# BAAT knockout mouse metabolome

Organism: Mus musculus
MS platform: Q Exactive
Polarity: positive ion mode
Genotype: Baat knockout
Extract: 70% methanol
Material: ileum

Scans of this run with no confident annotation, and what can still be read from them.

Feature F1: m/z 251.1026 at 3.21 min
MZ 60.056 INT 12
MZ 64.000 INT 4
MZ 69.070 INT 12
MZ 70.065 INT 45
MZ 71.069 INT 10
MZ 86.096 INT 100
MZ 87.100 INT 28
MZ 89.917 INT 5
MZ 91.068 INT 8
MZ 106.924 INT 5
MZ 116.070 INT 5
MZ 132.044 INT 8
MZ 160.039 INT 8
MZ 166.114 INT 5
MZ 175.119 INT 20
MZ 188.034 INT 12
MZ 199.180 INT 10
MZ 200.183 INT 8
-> Best ion formula, uncertain: C12H15N2O4+.

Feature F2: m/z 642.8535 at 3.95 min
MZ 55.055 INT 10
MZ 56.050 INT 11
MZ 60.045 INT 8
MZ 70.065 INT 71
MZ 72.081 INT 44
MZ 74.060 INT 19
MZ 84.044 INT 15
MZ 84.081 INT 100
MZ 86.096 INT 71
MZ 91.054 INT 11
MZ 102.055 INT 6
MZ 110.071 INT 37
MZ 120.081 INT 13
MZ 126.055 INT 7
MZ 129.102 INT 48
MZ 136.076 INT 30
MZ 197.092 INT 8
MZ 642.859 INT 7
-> Fragments with one fitting formula: 136.076 C8H10NO+, 129.102 C6H13N2O+, 126.055 C6H8NO2+, 120.081 C8H10N+, 110.071 C5H8N3+, 102.055 C4H8NO2+, 91.054 C7H7+, 86.096 C5H12N+, 84.081 C5H10N+, 84.044 C4H6NO+, 74.060 C3H8NO+, 72.081 C4H10N+, 70.065 C4H8N+, 60.045 C2H6NO+, 56.050 C3H6N+, 55.055 C4H7+. Commonly read as 136.076 (tyrosine immonium), 110.071 (histidine immonium), 86.096 (leucine or isoleucine immonium), though other structures fit.

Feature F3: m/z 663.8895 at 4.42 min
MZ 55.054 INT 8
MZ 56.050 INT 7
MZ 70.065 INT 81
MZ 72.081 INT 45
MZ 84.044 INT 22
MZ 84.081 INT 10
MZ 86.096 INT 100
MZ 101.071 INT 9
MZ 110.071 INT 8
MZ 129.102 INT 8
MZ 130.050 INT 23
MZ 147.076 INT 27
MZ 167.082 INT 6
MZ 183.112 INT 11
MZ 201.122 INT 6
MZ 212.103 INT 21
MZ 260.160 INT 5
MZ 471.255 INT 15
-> Fragments with one fitting formula: 167.082 C8H11N2O2+, 147.076 C5H11N2O3+, 130.050 C5H8NO3+, 129.102 C6H13N2O+, 110.071 C5H8N3+, 101.071 C4H9N2O+, 86.096 C5H12N+, 84.081 C5H10N+, 84.044 C4H6NO+, 72.081 C4H10N+, 70.065 C4H8N+, 56.050 C3H6N+, 55.054 C4H7+. Commonly read as 86.096 (leucine or isoleucine immonium), 84.044 (glutamate or glutamine fragment), 70.065 (proline immonium), though other structures fit.
